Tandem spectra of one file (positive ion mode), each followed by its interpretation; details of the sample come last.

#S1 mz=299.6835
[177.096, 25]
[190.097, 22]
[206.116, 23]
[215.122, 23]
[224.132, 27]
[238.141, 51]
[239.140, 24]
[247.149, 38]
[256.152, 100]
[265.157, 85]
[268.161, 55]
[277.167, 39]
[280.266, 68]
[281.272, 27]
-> No formula scored well. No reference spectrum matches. RT 6.6 min.

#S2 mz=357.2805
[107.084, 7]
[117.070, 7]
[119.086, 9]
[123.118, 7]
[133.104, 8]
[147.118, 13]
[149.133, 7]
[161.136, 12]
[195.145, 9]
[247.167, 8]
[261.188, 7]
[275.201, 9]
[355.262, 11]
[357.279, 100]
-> Best ion formula, uncertain: C24H37O2+. RT 6.6 min.

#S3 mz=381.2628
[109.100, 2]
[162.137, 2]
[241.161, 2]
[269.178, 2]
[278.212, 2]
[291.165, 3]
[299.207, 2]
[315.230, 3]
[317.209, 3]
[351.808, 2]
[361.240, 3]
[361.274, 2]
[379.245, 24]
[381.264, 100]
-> Best ion formula, uncertain: C22H37O5+. A better scan would help confirm this. RT 6.3 min.

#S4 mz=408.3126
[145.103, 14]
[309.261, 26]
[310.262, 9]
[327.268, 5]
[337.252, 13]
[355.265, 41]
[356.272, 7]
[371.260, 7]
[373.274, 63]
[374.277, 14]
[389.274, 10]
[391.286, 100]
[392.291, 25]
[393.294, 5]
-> Tentatively 12-Ketolithocholic acid, CC(CCC(=O)O)C1CCC2C3CCC4CC(O)CCC4(C)C3CC(=O)C12C or a related isomer (C24H38O4, [M+NH4]+). Likely class: Steroids and steroid derivatives. A better scan would help confirm this. Estimated probability 0.51. RT 6.3 min.
Ranked candidates for C24H38O4 [M+NH4]+: 3a,7k-chenodeoxy-cholic-acid, CC(CCC(=O)O)C1CCC2C3C(=O)CC4CC(O)CCC4(C)C3CCC12C, p=0.09 | 12-Ketolithocholic acid, CC(CCC(=O)O)C1CCC2C3CCC4CC(O)CCC4(C)C3CC(=O)C12C, p=0.07 | 3beta-Hydroxy-11-oxo-5beta-cholan-24-oic Acid, CC(CCC(=O)O)C1CCC2C3CCC4CC(O)CCC4(C)C3C(=O)CC12C, p=0.04 | CC(CCC(=O)O)C1CCC2C3CC(=O)C4CC(O)CCC4(C)C3CCC12C, p=0.03 | not listed, p=0.77
Fragment ions: 145.103 C11H13+ | 309.261 C23H33+ loss of CH9NO4 | 327.268 C23H35O+ loss of CH7NO3 | 337.252 C24H33O+ loss of H9NO3 | 355.265 C24H35O2+ loss of 2 H2O + NH3 | 373.274 C24H37O3+ loss of H2O + NH3 | 391.286 C24H39O4+ loss of NH3

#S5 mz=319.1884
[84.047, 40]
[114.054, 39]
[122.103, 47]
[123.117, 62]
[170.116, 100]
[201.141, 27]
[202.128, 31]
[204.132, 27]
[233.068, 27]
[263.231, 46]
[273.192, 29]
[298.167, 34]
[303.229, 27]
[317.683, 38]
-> No formula scored well. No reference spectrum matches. RT 6.4 min.

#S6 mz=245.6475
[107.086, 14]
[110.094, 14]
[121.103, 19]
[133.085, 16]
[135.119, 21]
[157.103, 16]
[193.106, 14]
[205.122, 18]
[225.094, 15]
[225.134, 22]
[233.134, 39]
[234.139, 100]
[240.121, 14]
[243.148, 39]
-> No formula scored well. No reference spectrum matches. RT 6.8 min.

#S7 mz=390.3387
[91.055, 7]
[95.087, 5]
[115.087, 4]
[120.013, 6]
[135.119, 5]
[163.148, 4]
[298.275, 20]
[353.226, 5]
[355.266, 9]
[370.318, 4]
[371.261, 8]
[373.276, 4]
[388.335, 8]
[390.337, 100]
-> Low-mass fragments fit 115.087 C5H11N2O+, 95.087 C7H11+, 91.055 C7H7+. Commonly read as 91.055 (benzyl or tropylium), though other structures fit. No formula scored well. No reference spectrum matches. RT 6.5 min.

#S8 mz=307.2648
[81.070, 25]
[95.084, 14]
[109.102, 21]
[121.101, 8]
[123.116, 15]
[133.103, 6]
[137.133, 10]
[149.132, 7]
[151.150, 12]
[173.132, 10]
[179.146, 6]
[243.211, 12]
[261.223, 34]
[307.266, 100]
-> Likely the lipid FA 18:3 ethyl ester (C20H34O2, [M+H]+). Estimated probability 0.80. RT 6.6 min.
Fragment ions: 81.070 C6H9+ | 95.084 C7H11+ | 109.102 C8H13+ loss of C12H22O2 | 121.101 C9H13+ loss of C11H22O2 | 123.116 C9H15+ loss of C11H20O2 | 137.133 C10H17+ loss of C10H18O2 | 149.132 C11H17+ loss of C9H18O2 | 243.211 C18H27+ loss of C2H8O2 | 261.223 C18H29O+ loss of C2H6O | 307.266 precursor

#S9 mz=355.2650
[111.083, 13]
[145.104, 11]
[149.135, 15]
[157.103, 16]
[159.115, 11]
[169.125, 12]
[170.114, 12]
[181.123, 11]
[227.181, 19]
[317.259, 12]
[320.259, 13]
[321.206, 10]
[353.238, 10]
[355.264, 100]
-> Best ion formula, uncertain: C24H35O2+. RT 6.5 min.

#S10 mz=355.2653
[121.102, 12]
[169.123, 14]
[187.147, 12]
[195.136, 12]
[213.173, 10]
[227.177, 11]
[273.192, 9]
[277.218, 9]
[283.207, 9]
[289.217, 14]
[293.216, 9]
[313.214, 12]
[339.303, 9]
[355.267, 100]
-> The ion is C24H35O2+. A better scan would help confirm this. RT 6.5 min.

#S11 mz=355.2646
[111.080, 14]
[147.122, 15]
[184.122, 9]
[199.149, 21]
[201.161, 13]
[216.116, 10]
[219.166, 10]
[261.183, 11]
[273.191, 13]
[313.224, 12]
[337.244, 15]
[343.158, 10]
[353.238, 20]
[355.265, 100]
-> The ion is C24H35O2+. A better scan would help confirm this. RT 6.5 min.

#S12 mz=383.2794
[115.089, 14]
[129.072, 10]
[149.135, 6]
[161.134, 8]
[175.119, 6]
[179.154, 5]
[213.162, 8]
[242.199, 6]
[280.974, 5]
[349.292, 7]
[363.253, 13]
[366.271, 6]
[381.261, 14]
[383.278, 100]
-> Best ion formula, uncertain: C22H39O5+. A better scan would help confirm this. RT 6.5 min.

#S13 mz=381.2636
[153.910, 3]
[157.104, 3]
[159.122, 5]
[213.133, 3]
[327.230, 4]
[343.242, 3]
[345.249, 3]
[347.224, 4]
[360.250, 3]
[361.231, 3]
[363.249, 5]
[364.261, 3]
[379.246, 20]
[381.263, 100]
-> Best ion formula, uncertain: C22H37O5+. RT 6.4 min.

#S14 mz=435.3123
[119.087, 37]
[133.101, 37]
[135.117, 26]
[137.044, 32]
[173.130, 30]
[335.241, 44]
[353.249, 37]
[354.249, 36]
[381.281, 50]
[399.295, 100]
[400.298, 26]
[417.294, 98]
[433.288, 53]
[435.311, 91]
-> Neutral losses: 3 H2O to 381.281. No formula scored well. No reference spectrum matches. RT 6.3 min.

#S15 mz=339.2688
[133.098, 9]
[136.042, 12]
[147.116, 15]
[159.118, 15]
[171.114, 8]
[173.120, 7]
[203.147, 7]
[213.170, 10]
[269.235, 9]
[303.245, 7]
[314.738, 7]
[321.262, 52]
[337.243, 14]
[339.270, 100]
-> Best ion formula, uncertain: C24H35O+. A better scan would help confirm this. RT 6.8 min.

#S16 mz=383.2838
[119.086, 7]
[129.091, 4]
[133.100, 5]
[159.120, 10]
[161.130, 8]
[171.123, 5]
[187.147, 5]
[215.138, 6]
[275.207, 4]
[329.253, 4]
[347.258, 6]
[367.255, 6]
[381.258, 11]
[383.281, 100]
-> Best ion formula, uncertain: C22H39O5+. A better scan would help confirm this. RT 6.5 min.

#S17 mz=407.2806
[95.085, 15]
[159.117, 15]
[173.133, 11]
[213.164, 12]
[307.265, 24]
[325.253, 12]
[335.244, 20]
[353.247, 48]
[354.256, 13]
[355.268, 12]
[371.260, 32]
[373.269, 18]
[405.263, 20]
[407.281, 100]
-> C24H39O5+; most likely C24H38O5 as [M+H]+. No structure assigned. Estimated probability 0.82. RT 6.5 min.
Ranked candidates for C24H38O5 [M+H]+: CC(CCC(=O)O)C1CCC2C3C(=O)C(O)C4CC(O)CCC4(C)C3CCC12C, p=0.06 | 3-Dehydrocholic acid, CC(CCC(=O)O)C1CCC2C3C(O)CC4CC(=O)CCC4(C)C3CC(O)C12C, p=0.06 | 3alpha,12beta-Dihydroxy-11-oxo-5beta-cholan-24-oic Acid, CC(CCC(=O)O)C1CCC2C3CCC4CC(O)CCC4(C)C3C(=O)C(O)C12C, p=0.05 | 3alpha,9alpha-Dihydroxy-11-oxo-5beta-cholan-24-oic Acid, CC(CCC(=O)O)C1CCC2C3CCC4CC(O)CCC4(C)C3(O)C(=O)CC12C, p=0.04 | CC(CCC(=O)O)C1CCC2C3C(O)CC4CC(O)CCC4(C)C3C(=O)CC12C, p=0.04 | not listed, p=0.75
Fragment ions: 95.085 C7H11+ | 159.117 C12H15+ | 173.133 C13H17+ | 213.164 C16H21+ loss of C8H18O5 | 307.265 C20H35O2+ loss of C4H4O3 | 325.253 C23H33O+ loss of CH6O4 | 353.247 C24H33O2+ loss of 3 H2O | 371.260 C24H35O3+ loss of 2 H2O | 407.281 precursor

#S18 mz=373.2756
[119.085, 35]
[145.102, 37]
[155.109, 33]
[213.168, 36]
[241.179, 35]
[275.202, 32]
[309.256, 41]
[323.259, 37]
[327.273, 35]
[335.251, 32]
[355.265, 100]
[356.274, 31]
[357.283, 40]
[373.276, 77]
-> Best ion formula, uncertain: C24H37O3+. Estimated probability 0.81. RT 6.4 min.
Fragment ions: 119.085 C9H11+ | 145.102 C11H13+ | 241.179 C14H25O3+ loss of C10H12 | 275.202 C18H27O2+ loss of C6H10O | 309.256 C23H33+ loss of CH2O2 + H2O | 323.259 C20H35O3+ loss of C4H2 | 355.265 C24H35O2+ loss of H2O | 373.276 precursor

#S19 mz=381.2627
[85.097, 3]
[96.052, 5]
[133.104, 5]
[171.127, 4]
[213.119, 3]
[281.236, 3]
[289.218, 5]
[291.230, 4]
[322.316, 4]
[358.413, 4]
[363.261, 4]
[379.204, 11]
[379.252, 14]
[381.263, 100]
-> Best ion formula, uncertain: C22H37O5+. A better scan would help confirm this. RT 6.3 min.

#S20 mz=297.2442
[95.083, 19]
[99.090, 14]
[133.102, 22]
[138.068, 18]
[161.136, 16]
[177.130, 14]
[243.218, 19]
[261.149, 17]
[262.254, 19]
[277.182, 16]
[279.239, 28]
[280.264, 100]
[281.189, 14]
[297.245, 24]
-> The ion is C18H33O3+. A better scan would help confirm this. Some main peaks are unassigned, so the spectrum may be mixed. RT 6.5 min.

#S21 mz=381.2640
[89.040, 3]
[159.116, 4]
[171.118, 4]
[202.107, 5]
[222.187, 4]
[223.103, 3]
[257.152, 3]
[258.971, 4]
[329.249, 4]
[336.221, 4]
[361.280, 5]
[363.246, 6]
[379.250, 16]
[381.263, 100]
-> Best ion formula, uncertain: C22H37O5+. A better scan would help confirm this. RT 6.4 min.

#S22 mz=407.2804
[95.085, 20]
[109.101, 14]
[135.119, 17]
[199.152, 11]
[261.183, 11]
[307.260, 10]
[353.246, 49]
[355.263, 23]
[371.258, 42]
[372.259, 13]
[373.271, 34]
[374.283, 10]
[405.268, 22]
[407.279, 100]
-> C24H39O5+; most likely C24H38O5 as [M+H]+. No structure assigned. Estimated probability 0.86. RT 6.5 min.
Ranked candidates for C24H38O5 [M+H]+: 3-Dehydrocholic acid, CC(CCC(=O)O)C1CCC2C3C(O)CC4CC(=O)CCC4(C)C3CC(O)C12C, p=0.17 | CC(CCC(=O)O)C1CCC2C3C(=O)CC4CC(O)CCC4(C)C3C(O)CC12C, p=0.09 | 3alpha,9alpha-Dihydroxy-11-oxo-5beta-cholan-24-oic Acid, CC(CCC(=O)O)C1CCC2C3CCC4CC(O)CCC4(C)C3(O)C(=O)CC12C, p=0.08 | 3alpha,12beta-Dihydroxy-11-oxo-5beta-cholan-24-oic Acid, CC(CCC(=O)O)C1CCC2C3CCC4CC(O)CCC4(C)C3C(=O)C(O)C12C, p=0.06 | CC(CCC(=O)O)C1CCC2C3C(=O)C(O)C4CC(O)CCC4(C)C3CCC12C, p=0.05 | not listed, p=0.55
Fragment ions: 95.085 C7H11+ | 109.101 C8H13+ | 135.119 C10H15+ | 353.246 C24H33O2+ loss of 3 H2O | 371.258 C24H35O3+ loss of 2 H2O | 407.279 precursor

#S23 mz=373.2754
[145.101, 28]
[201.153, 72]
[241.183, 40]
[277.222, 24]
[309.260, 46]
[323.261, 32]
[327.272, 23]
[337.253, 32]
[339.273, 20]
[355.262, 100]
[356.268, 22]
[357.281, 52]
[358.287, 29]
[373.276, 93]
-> Best ion formula, uncertain: C24H37O3+. RT 6.3 min.

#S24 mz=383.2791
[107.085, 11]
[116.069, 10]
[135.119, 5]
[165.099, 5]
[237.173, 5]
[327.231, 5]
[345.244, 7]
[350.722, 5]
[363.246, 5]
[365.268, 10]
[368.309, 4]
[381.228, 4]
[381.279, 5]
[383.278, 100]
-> Best ion formula, uncertain: C22H39O5+. A better scan would help confirm this. RT 6.5 min.

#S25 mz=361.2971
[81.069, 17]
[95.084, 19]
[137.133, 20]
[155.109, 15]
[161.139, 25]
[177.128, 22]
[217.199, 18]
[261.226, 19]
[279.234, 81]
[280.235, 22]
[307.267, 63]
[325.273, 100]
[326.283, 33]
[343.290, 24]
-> Best ion formula, uncertain: C20H41O5+. A better scan would help confirm this. RT 6.4 min.

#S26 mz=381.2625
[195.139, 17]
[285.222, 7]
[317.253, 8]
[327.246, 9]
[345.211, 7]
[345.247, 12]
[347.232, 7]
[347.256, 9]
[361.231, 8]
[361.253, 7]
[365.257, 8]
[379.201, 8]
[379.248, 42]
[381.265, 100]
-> Best ion formula, uncertain: C22H37O5+. A better scan would help confirm this. RT 6.4 min.

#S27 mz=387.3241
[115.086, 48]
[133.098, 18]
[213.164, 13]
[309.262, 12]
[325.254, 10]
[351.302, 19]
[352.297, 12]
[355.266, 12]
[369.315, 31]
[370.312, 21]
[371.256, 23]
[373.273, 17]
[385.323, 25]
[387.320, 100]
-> Best ion formula, uncertain: C21H43N2O4+. A better scan would help confirm this. RT 6.4 min.

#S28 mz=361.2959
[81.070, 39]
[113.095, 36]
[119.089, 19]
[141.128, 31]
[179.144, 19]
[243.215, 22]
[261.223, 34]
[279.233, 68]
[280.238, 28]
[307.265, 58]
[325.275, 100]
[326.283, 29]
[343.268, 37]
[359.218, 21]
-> Best ion formula, uncertain: C20H41O5+. A better scan would help confirm this. Estimated probability 0.78. RT 6.4 min.
Ranked candidates for C20H40O5 [M+H]+: 12-ethoxy-9,13-dihydroxyoctadecanoic acid, CCCCCC(O)C(CCC(O)CCCCCCCC(=O)O)OCC, p=0.12 | ethyl 9,10,18-trihydroxyoctadecanoate, CCOC(=O)CCCCCCCC(O)C(O)CCCCCCCCO, p=0.11 | ethyl 2,2,3-trihydroxyoctadecanoate, CCCCCCCCCCCCCCCC(O)C(O)(O)C(=O)OCC, p=0.03 | not listed, p=0.74
Fragment ions: 81.070 C6H9+ | 113.095 C7H13O+ | 141.128 C9H17O+ | 179.144 C12H19O+ loss of C8H22O4 | 261.223 C18H29O+ loss of C2H12O4 | 279.233 C18H31O2+ loss of C2H10O3 | 307.265 C20H35O2+ loss of 3 H2O | 325.275 C20H37O3+ loss of 2 H2O

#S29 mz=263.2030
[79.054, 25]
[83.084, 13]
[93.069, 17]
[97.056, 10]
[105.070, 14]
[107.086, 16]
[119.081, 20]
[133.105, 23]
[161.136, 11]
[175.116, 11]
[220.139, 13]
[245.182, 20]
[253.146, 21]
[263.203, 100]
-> The ion is C17H27O2+. A better scan would help confirm this. RT 6.8 min.

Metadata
Sample origin: Mus musculus
MS platform: maXis
Preparation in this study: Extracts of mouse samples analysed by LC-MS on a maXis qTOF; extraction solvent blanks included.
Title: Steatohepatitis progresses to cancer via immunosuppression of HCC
